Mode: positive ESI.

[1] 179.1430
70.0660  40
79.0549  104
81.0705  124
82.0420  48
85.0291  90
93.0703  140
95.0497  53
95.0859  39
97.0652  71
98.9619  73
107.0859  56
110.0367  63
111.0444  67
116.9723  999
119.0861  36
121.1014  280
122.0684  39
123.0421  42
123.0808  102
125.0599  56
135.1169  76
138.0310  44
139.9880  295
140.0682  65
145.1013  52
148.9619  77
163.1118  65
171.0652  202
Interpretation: Ion formula C12H19O+; adduct and structure open. A better scan would help confirm this. Much of the strong signal is not assigned to this ion. RT = 684 s

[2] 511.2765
70.0659  999 "C4H8N+"
71.0692  224
79.0548  191 "C6H7+"
81.0707  113 "C6H9+"
83.0499  83 "C5H7O+"
86.0971  132 "C5H12N+"
91.0550  99 "C7H7+"
93.0705  123 "C7H9+"
97.0652  80 "C6H9O+"
105.0702  102 "C8H9+"
107.0860  81 "C8H11+"
109.1017  77 "C8H13+"
111.0443  179 "C6H7O2+"
116.0709  187 "C5H10NO2+"
121.1014  220 "C9H13+"
131.0856  125 "C10H11+"
135.1170  104 "C10H15+"
145.1012  123 "C11H13+"
149.0962  92 "C10H13O+"
153.1273  104 "C10H17O+"
163.1124  125 "C11H15O+"
182.0815  97 "C9H12NO3+"
191.1076  103 "C12H15O2+"
227.1277  127 "C12H19O4+"
283.1281  82
284.1325  181
285.1338  161 "C14H21O6+"
367.1646  204
Interpretation: C24H39N4O8+; most likely C24H38N4O8 as [M+H]+. No structure assigned. A better scan would help confirm this. RT = 693 s

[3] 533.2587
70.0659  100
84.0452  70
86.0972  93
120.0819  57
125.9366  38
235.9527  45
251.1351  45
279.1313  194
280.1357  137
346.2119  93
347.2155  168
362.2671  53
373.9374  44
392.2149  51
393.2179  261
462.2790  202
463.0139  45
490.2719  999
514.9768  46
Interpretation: Ion formula probably C24H38N4NaO8+. This ion alone may not settle the call. Much of the strong signal is not assigned to this ion. RT = 690 s

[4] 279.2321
79.0548  102 "C6H7+"
81.0705  529 "C6H9+"
83.0861  44 "C6H11+"
91.0547  43 "C7H7+"
93.0704  163 "C7H9+"
95.0860  462 "C7H11+"
97.1016  33
105.0703  40 "C8H9+"
107.0859  117 "C8H11+"
109.1016  183 "C8H13+"
119.0857  35
121.1014  112 "C9H13+"
123.1170  108 "C9H15+"
131.0856  50 "C10H11+"
133.1015  43 "C10H13+"
135.1169  87 "C10H15+"
137.1325  83 "C10H17+"
139.1118  32
147.1168  38
149.0961  32
149.1325  51 "C11H17+"
173.0513  55
173.1324  45
201.0459  46
219.0569  999
243.2106  36
261.2213  86 "C18H29O+ (loss of H2O)"
279.2314  486 "C18H31O2+ precursor"
Interpretation: Ion formula C18H31O2+; adduct and structure open. RT = 685 s

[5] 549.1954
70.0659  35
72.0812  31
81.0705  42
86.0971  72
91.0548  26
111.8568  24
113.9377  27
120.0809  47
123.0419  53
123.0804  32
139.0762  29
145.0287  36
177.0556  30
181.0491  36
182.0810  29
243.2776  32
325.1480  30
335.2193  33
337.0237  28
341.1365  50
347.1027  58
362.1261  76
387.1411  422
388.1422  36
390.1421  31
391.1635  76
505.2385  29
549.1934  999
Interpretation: Small ions: 123.0804 C8H11O+, 120.0809 C8H10N+, 91.0548 C7H7+, 86.0971 C5H12N+, 81.0705 C6H9+, 72.0812 C4H10N+. No confident formula. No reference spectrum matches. RT = 682 s

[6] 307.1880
71.0862  233 "C5H11+"
79.0547  265 "C6H7+"
81.0705  442 "C6H9+"
83.0862  230 "C6H11+"
91.0548  196 "C7H7+"
93.0703  343 "C7H9+"
95.0498  205 "C6H7O+"
95.0861  575 "C7H11+"
99.0810  195 "C6H11O+"
105.0702  258 "C8H9+"
107.0497  159 "C7H7O+"
107.0861  390 "C8H11+"
109.1018  364 "C8H13+"
111.0809  203 "C7H11O+"
119.0857  268 "C9H11+"
121.1015  285 "C9H13+"
123.0804  344 "C8H11O+"
133.1012  256 "C10H13+"
135.0810  159 "C9H11O+"
135.1170  180 "C10H15+"
137.0961  168 "C9H13O+"
147.1173  190 "C11H15+"
151.1126  159 "C10H15O+"
165.0914  484 "C10H13O2+"
193.1226  757 "C12H17O2+"
263.2012  159
273.1856  194
291.1960  999
Interpretation: C16H28NaO4+; most likely C16H28O4 as [M+Na]+. No structure assigned. A better scan would help confirm this. RT = 706 s

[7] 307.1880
71.0863  201 "C5H11+"
79.0549  247 "C6H7+"
81.0705  313 "C6H9+"
83.0862  128 "C6H11+"
91.0547  138 "C7H7+"
93.0704  278 "C7H9+"
95.0495  146 "C6H7O+"
95.0860  345 "C7H11+"
97.0655  135 "C6H9O+"
99.0811  196 "C6H11O+"
105.0703  235 "C8H9+"
107.0862  192 "C8H11+"
109.0653  136 "C7H9O+"
109.1017  194 "C8H13+"
119.0861  175 "C9H11+"
121.1019  157 "C9H13+"
123.0805  220 "C8H11O+"
125.0965  112 "C8H13O+"
131.0854  146 "C10H11+"
133.1020  155 "C10H13+"
135.0809  139 "C9H11O+"
151.1120  132 "C10H15O+"
165.0916  112 "C10H13O2+"
193.1223  319 "C12H17O2+"
245.1901  217
263.2018  118
273.1848  288
291.1950  999
Interpretation: C16H28NaO4+; most likely C16H28O4 as [M+Na]+. No structure assigned. A better scan would help confirm this. RT = 681 s

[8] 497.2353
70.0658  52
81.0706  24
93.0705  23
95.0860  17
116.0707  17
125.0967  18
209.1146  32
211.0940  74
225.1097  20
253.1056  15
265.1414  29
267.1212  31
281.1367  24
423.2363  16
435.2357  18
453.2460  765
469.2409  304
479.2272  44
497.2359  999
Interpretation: Mass differences fit CO to 469.2409, CO2 to 453.2460. No confident formula. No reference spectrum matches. RT = 683 s

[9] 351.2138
79.0548  506 "C6H7+"
81.0704  867 "C6H9+"
91.0546  256 "C7H7+"
93.0704  784 "C7H9+"
95.0860  790 "C7H11+"
105.0703  231 "C8H9+"
107.0859  551 "C8H11+"
109.1015  333 "C8H13+"
117.0702  137 "C9H9+"
119.0857  183 "C9H11+"
121.1014  469 "C9H13+"
123.1170  163 "C9H15+"
131.0857  263 "C10H11+"
133.1012  200 "C10H13+"
135.1168  410 "C10H15+"
145.1012  277 "C11H13+"
146.0602  131
147.1170  172 "C11H15+"
149.1325  279 "C11H17+"
159.1167  216 "C12H15+"
161.1323  136 "C12H17+"
163.1482  265 "C12H19+"
165.0546  193 "C9H9O3+"
173.1325  263 "C13H17+"
187.1484  169 "C14H19+"
215.0108  131
243.2106  464
261.2212  999
Interpretation: Ion formula probably C18H32NaO5+. This spectrum alone may not be enough to confirm it. RT = 702 s

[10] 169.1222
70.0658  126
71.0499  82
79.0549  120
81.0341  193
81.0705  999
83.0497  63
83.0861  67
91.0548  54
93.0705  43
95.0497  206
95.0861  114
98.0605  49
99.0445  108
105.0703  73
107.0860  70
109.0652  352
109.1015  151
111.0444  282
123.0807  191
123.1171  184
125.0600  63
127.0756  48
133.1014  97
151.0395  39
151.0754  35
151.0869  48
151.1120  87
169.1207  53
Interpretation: Mass differences fit CH2O2 to 123.1171, C2H6O to 123.0807, C2H4O2 to 109.1015. Small ions: 151.1120 C10H15O+, 125.0600 C7H9O2+, 123.1171 C9H15+, 123.0807 C8H11O+, 111.0444 C6H7O2+, 109.1015 C8H13+, 109.0652 C7H9O+, 107.0860 C8H11+, 99.0445 C5H7O2+, 95.0861 C7H11+, 95.0497 C6H7O+, 83.0861 C6H11+, 83.0497 C5H7O+, 81.0705 C6H9+, 81.0341 C5H5O+, 79.0549 C6H7+. No confident formula. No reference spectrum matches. RT = 682 s

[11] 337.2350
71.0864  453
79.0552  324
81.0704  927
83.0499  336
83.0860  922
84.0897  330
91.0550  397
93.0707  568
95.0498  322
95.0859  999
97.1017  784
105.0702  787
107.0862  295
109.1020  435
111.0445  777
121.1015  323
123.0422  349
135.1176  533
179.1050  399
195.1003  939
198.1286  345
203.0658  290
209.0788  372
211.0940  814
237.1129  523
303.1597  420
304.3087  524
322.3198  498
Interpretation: Small ions: 135.1176 C10H15+, 121.1015 C9H13+, 111.0445 C6H7O2+, 107.0862 C8H11+, 105.0702 C8H9+, 97.1017 C7H13+, 95.0859 C7H11+, 95.0498 C6H7O+, 83.0860 C6H11+, 81.0704 C6H9+. No confident formula. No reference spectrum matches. RT = 707 s

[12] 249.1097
79.0550  229 "C6H7+"
81.0706  345 "C6H9+"
91.0548  436 "C7H7+"
93.0704  260 "C7H9+"
95.0496  101 "C6H7O+"
95.0861  314 "C7H11+"
97.0655  83 "C6H9O+"
105.0703  321 "C8H9+"
107.0859  202 "C8H11+"
109.1018  189 "C8H13+"
119.0859  631 "C9H11+"
121.1015  189 "C9H13+"
123.1170  83 "C9H15+"
131.0858  92 "C10H11+"
133.1014  569 "C10H13+"
134.9819  130
135.1172  145 "C10H15+"
137.0963  104 "C9H13O+"
147.1168  214 "C11H15+"
149.1328  84
170.0449  201
171.0485  218
179.1069  109 "C11H15O2+ (loss of CH3NaO2)"
189.1639  999
203.0582  87
203.1794  175
231.1746  180
249.1096  575 "C12H18NaO4+ precursor"
Interpretation: Ion formula C12H18NaO4+; adduct and structure open. This ion alone may not settle the call. RT = 680 s

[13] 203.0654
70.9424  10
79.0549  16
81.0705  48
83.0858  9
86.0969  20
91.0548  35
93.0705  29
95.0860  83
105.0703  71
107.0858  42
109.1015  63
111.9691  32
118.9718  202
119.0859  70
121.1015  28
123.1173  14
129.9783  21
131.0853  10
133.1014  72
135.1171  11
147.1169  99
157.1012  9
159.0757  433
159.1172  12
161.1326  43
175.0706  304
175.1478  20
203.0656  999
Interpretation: Mass differences fit CO to 175.0706, CO2 to 159.0757. Small ions: 91.0548 C7H7+. No confident formula. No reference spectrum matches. RT = 701 s

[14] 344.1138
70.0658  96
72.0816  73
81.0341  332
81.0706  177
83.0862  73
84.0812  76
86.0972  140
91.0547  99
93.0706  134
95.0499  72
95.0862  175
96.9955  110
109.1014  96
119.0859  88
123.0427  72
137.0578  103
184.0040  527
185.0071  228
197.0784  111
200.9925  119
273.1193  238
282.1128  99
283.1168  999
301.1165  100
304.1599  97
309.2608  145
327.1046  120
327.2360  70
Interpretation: Small ions: 119.0859 C9H11+, 109.1014 C8H13+, 95.0862 C7H11+, 93.0706 C7H9+, 91.0547 C7H7+, 84.0812 C5H10N+, 83.0862 C6H11+, 81.0706 C6H9+, 81.0341 C5H5O+, 70.0658 C4H8N+. No confident formula. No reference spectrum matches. RT = 681 s

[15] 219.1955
79.0549  161 "C6H7+"
81.0341  484
81.0706  316 "C6H9+"
83.0861  217 "C6H11+"
89.0603  999
93.0704  246 "C7H9+"
95.0496  296
95.0860  458 "C7H11+"
97.0652  238 "C6H9O+"
101.0966  340 "C6H13O+"
105.0703  260
107.0707  208 "C4H11O3+"
107.0859  287 "C8H11+"
109.1014  259 "C8H13+"
119.0857  215
121.1013  347 "C9H13+ (loss of C3H14O3)"
123.0804  135
123.1172  204 "C9H15+ (loss of C3H12O3)"
130.0653  168
131.0856  164
132.0447  196
133.1012  141
135.1169  220 "C10H15+ (loss of C2H12O3)"
145.1013  334
158.0600  227
159.1169  312
161.1326  318
201.1636  458
Interpretation: C12H27O3+; most likely C12H26O3 as [M+H]+. No structure assigned. RT = 706 s

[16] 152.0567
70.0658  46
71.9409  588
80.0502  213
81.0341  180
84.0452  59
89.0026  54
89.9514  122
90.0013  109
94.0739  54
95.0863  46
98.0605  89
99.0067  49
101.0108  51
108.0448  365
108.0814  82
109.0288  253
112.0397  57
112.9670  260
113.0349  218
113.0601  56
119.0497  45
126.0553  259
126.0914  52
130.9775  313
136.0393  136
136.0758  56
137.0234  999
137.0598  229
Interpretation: Small ions: 136.0393 C7H6NO2+, 113.0349 C4H5N2O2+, 112.0397 C5H6NO2+, 109.0288 C6H5O2+, 108.0448 C6H6NO+, 98.0605 C5H8NO+, 81.0341 C5H5O+, 80.0502 C5H6N+. No confident formula. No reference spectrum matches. RT = 683 s

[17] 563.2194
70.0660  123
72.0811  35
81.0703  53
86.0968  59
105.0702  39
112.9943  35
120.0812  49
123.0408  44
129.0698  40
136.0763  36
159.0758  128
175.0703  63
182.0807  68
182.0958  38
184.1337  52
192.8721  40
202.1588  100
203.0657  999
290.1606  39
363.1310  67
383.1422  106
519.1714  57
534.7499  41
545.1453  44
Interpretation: Small ions: 86.0968 C5H12N+, 81.0703 C6H9+. No confident formula. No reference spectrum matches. RT = 705 s

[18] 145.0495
71.0498  152 "C4H7O+ (loss of C2H2O3)"
81.0149  28
81.0341  70 "C5H5O+ (loss of CH2O2 + H2O)"
85.0290  60 "C4H5O2+ (loss of C2H4O2)"
99.0445  718 "C5H7O2+ (loss of CH2O2)"
103.9560  67
117.0532  42
117.0698  20
121.9664  999
127.0392  175 "C6H7O3+ (loss of H2O)"
145.0483  490 "C6H9O4+ precursor"
Interpretation: Ion formula C6H9O4+; adduct and structure open. RT = 694 s

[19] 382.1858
70.0659  137 "C4H8N+"
81.0342  309 "C5H5O+"
81.0704  203 "C6H9+"
93.0706  150 "C7H9+"
95.0495  94 "C6H7O+"
95.0860  530 "C7H11+"
97.0652  109 "C6H9O+"
105.0704  86 "C8H9+"
123.0807  999 "C8H11O+"
126.0554  130 "C6H8NO2+"
138.0188  199 "C6H4NO3+"
138.0915  102 "C8H12NO+"
154.0500  105 "C7H8NO3+"
156.0294  94 "C6H6NO4+"
170.0449  210 "C7H8NO4+"
184.0757  97 "C12H10NO+"
191.0702  80 "C11H11O3+"
222.0767  104 "C11H12NO4+"
224.0911  90
232.0968  244 "C13H14NO3+"
240.1601  135 "C13H22NO3+"
242.1023  111 "C11H16NO5+"
248.1294  205 "C14H18NO3+"
250.1080  229 "C13H16NO4+"
268.1544  569 "C14H22NO4+"
346.1657  100 "C19H24NO5+ (loss of 2 H2O)"
364.1707  281
382.1846  292 "C19H28NO7+ precursor"
Interpretation: C19H28NO7+; most likely C19H27NO7 as [M+H]+. No structure assigned. RT = 687 s

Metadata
Organism: Streptomyces clavuligerus
Acquired on: Q Exactive
Run details: genotype: wild type; medium: SY; extract: PBS
Dataset: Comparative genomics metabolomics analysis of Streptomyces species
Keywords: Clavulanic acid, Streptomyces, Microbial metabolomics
